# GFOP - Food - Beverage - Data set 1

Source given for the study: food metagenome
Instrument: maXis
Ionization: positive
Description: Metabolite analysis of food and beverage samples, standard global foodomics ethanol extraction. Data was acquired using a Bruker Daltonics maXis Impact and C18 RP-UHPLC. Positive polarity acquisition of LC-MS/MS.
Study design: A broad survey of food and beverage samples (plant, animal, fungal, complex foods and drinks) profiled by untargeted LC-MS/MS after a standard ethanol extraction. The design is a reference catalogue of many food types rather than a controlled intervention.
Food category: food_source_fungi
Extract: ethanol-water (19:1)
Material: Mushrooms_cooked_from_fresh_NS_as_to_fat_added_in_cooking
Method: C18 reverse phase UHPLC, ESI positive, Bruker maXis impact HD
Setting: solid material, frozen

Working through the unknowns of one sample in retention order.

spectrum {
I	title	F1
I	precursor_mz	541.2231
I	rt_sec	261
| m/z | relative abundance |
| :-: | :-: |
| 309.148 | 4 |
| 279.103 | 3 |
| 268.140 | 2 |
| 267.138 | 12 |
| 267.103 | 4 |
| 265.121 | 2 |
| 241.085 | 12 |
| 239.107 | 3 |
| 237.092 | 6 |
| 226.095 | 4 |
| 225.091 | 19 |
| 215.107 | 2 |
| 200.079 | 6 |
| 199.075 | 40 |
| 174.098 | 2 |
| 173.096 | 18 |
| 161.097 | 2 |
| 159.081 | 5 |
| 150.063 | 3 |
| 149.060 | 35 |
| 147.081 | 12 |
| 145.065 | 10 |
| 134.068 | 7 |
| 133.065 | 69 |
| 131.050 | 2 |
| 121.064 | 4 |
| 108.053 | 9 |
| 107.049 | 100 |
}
C33H33O7+; most likely C33H32O7 as [M+H]+. No structure assigned.
Peaks: 107.049 C7H7O+ | 133.065 C9H9O+ | 145.065 C10H9O+ | 147.081 C10H11O+ | 149.060 C9H9O2+ | 159.081 C11H11O+ | 173.096 C12H13O+ | 199.075 C13H11O2+ | 225.091 C15H13O2+ | 237.092 C16H13O2+ | 241.085 C15H13O3+ | 267.103 C17H15O3+ | 267.138 C18H19O2+

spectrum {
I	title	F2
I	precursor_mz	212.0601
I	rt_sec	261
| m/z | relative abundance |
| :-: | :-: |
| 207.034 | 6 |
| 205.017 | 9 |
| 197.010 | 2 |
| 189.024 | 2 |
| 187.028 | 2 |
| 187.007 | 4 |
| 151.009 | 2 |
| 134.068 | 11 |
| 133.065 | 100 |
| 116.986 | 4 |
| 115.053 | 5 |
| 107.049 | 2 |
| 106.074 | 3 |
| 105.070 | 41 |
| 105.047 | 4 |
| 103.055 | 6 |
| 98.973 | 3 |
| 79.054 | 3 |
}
Low-mass fragments fit 105.070 C8H9+, 103.055 C8H7+.

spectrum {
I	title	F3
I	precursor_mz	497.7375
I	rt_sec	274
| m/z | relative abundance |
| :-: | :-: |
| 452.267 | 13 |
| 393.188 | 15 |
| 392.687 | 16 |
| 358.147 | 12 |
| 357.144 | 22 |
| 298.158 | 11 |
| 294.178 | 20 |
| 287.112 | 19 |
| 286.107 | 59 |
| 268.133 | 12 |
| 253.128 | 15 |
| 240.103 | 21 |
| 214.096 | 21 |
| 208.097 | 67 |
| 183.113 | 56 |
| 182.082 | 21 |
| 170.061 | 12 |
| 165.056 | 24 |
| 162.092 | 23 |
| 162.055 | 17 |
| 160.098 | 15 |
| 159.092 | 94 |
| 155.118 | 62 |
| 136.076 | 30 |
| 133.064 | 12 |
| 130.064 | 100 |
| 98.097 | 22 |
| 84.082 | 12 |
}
Low-mass fragments fit 159.092 C10H11N2+, 155.118 C8H15N2O+, 136.076 C8H10NO+, 98.097 C6H12N+. Possible markers: 159.092 (tryptophan immonium), 136.076 (tyrosine immonium).

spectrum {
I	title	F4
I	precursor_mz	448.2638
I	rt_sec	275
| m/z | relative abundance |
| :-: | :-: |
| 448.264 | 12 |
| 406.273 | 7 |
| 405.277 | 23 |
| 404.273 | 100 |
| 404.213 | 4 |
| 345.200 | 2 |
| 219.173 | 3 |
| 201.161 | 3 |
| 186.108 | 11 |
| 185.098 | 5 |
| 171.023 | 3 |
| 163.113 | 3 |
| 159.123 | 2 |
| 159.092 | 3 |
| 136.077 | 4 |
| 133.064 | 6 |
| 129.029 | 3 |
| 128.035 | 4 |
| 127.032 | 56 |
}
Candidate ion formulas, none certain: C24H38N3O3S+ 0.16. Neutral losses: CO2 to 404.273.

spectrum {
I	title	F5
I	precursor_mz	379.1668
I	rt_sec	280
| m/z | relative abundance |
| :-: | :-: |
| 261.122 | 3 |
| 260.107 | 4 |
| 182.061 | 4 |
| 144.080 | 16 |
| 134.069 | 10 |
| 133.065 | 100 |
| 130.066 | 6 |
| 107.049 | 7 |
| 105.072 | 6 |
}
Tentative composition C22H23N2O4+.
Peaks: 107.049 C7H7O+ | 130.066 C9H8N+ | 133.065 C9H9O+ | 144.080 C10H10N+ | 260.107 C18H14NO+

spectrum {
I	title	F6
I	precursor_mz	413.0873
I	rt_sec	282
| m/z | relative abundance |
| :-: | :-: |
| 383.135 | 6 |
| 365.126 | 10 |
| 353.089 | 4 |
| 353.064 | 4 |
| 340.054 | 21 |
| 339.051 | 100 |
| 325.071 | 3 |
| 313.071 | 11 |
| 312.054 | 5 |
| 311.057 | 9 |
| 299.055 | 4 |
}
C21H17O9+; most likely C21H16O9 as [M+H]+. No structure assigned.
Peaks: 299.055 C16H11O6+ | 313.071 C17H13O6+ | 339.051 C18H11O7+

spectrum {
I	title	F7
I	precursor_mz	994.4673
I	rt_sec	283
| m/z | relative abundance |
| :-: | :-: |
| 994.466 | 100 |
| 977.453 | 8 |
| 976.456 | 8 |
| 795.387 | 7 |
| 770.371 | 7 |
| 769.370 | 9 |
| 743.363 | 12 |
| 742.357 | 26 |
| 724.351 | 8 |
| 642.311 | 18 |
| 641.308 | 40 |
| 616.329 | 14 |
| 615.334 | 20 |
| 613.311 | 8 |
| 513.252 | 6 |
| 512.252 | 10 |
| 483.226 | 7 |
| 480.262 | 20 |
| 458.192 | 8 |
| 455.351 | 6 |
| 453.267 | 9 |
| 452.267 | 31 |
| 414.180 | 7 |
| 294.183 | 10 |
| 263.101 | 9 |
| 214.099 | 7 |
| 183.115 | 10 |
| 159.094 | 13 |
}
Neutral losses: H2O to 976.456.

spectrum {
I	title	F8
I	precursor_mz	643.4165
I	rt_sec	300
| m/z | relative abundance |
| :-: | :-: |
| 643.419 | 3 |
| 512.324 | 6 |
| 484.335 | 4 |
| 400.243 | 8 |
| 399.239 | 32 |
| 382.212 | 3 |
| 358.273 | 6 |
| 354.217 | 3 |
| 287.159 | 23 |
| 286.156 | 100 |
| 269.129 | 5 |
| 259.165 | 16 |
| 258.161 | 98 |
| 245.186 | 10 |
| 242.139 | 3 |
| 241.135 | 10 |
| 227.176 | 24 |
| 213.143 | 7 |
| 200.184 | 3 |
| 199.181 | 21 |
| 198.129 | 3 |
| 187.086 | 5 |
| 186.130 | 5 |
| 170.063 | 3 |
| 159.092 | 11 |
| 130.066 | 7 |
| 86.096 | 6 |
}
Candidate ion formulas, none certain: C33H59N2O10+ 0.22. Low-mass fragments fit 159.092 C10H11N2+, 130.066 C9H8N+, 86.096 C5H12N+.

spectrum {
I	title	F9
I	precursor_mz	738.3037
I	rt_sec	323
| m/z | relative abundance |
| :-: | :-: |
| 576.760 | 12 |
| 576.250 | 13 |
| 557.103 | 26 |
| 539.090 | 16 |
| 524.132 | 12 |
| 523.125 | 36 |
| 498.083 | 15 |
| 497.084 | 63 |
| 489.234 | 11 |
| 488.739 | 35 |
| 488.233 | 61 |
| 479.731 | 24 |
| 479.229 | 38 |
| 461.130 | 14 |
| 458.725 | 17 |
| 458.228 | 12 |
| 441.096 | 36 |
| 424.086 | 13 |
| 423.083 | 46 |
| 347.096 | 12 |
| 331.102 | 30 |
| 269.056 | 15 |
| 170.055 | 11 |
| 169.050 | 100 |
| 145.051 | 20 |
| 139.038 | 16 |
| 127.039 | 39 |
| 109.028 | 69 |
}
Candidate ion formulas, none certain: C41H44N3O10+ 0.10. Neutral losses: C6H10O5 to 576.250. Low-mass fragments fit 127.039 C6H7O3+.

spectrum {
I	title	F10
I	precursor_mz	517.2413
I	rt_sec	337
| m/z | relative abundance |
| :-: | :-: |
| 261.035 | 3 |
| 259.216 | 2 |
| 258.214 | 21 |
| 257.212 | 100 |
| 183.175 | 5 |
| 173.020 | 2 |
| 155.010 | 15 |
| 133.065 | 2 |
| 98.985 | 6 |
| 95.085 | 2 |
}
A weak lead: LPI 12:0, C21H41O12P, [M+H]+.
Peaks: 98.985 H4O4P+ | 155.010 C3H8O5P+ | 183.175 C12H23O+ | 257.212 C15H29O3+

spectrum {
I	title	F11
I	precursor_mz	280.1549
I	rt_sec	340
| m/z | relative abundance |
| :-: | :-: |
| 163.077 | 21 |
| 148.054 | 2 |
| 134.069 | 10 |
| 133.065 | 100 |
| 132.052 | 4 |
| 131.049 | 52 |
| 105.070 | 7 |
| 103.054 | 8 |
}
C15H22NO4+; most likely C15H18O4 as [M+NH4]+. No structure assigned.
Chance of each structure for C15H18O4 [M+NH4]+: CC=C(C)C(=O)OCC=Cc1ccc(OC)c(O)c1 (in silico): 5% | COc1ccc(C=CCOC(=O)C=C(C)C)cc1O: 4% | CC=C(C)C(=O)OCC=Cc1ccc(O)c(OC)c1: 3% | not listed: 88%
Peaks: 103.054 C8H7+ | 105.070 C8H9+ | 131.049 C9H7O+ | 133.065 C9H9O+

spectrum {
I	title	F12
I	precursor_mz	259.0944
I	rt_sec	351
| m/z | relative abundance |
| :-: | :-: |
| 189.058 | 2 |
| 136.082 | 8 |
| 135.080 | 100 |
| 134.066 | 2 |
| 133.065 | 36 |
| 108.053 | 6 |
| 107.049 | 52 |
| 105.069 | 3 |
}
C13H16NaO4+; most likely C13H16O4 as [M+Na]+. No structure assigned. Another ion of the same compound would help confirm this.
Peaks: 107.049 C7H7O+ | 133.065 C9H9O+ | 135.080 C9H11O+

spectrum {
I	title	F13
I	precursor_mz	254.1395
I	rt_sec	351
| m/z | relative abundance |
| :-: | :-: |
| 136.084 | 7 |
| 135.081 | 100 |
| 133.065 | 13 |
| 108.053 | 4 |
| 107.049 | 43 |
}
C13H20NO4+; most likely C13H16O4 as [M+NH4]+. No structure assigned.
Chance of each structure for C13H16O4 [M+NH4]+: Dihydrogalangal acetate, CCC(OC(C)=O)c1ccc(OC(C)=O)cc1: 16% | not listed: 84%
Peaks: 107.049 C7H7O+ | 133.065 C9H9O+ | 135.081 C9H11O+

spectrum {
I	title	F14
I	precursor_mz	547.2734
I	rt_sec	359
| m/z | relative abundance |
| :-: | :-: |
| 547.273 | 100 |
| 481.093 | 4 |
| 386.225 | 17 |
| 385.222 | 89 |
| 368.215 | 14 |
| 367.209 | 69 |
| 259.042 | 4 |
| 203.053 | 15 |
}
Tentative composition C24H44NaO12+.
Chance of each structure for C24H44O12 [M+Na]+: CCCCCCCCCCCC(=O)OCC1OC(OC2(CO)OC(CO)C(O)C2O)C(O)C(O)C1O: 38% | CCCCCCCCCCCC(=O)OC1C(O)C(CO)OC1(CO)OC1OC(CO)C(O)C(O)C1O: 8% | CCCCCCCCCCCC(=O)OC1C(O)C(CO)OC(OC2(CO)OC(CO)C(O)C2O)C1O: 7% | beta-Fructofuranosyl 4-O-dodecanoyl-glucopyranoside, CCCCCCCCCCCC(=O)OC1C(CO)OC(OC2(CO)OC(CO)C(O)C2O)C(O)C1O: 5% | not listed: 42%
Peaks: 203.053 C6H12NaO6+ | 259.042 C8H12NaO8+ | 367.209 C18H32NaO6+ | 547.273 precursor

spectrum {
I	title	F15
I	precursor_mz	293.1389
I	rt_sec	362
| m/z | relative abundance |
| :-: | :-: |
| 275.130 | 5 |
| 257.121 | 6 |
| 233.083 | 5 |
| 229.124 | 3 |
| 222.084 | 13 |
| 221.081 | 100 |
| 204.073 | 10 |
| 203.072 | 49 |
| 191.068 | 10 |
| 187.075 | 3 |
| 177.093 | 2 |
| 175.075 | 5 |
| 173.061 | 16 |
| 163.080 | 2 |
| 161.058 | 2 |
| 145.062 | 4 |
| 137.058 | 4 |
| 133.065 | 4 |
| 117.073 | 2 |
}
Tentative composition C16H21O5+. Another ion of the same compound would help confirm this.
Peaks: 133.065 C9H9O+ | 173.061 C11H9O2+ | 175.075 C11H11O2+ | 221.081 C12H13O4+

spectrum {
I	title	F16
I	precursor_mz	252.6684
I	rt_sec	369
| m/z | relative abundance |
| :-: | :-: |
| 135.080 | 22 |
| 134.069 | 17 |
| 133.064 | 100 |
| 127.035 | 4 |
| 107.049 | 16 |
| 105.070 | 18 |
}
No annotation.

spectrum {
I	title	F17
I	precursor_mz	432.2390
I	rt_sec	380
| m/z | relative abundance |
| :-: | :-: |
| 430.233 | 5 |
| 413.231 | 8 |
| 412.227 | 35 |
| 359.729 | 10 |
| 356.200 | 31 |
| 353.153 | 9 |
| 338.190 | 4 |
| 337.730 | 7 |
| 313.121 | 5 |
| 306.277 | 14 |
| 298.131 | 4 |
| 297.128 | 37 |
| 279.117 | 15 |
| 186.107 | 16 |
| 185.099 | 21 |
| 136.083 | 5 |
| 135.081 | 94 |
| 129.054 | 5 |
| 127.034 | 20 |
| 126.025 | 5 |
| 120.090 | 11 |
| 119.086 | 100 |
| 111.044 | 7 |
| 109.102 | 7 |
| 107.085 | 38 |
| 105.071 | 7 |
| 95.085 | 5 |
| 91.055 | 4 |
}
Tentative composition C24H34NO6+.
Peaks: 91.055 C7H7+ | 95.085 C7H11+ | 105.071 C8H9+ | 107.085 C8H11+ | 109.102 C8H13+ | 111.044 C6H7O2+ | 119.086 C9H11+ | 129.054 C6H9O3+ | 135.081 C9H11O+ | 356.200 C22H28O4+•

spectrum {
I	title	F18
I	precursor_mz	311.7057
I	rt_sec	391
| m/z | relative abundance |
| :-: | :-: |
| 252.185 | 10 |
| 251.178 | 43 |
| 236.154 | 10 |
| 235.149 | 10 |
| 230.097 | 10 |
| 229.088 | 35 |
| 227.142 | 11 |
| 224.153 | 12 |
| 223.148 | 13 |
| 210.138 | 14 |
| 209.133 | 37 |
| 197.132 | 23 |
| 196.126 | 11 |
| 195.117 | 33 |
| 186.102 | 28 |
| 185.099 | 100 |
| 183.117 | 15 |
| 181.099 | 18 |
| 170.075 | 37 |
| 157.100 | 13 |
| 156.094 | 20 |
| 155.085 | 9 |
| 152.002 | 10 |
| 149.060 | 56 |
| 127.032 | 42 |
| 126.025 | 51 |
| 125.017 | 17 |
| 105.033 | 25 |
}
Unknown.

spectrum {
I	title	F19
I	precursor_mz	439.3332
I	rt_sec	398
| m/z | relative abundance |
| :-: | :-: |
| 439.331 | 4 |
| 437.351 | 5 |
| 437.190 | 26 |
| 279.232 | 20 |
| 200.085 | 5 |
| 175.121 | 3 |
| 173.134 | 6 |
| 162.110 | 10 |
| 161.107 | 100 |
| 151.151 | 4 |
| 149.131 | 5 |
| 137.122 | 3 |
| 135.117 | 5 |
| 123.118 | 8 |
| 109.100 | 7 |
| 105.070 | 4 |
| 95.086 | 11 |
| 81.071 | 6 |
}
Candidate ion formulas, none certain: C28H43N2O2+ 0.15. Low-mass fragments fit 161.107 C10H13N2+, 135.117 C10H15+.
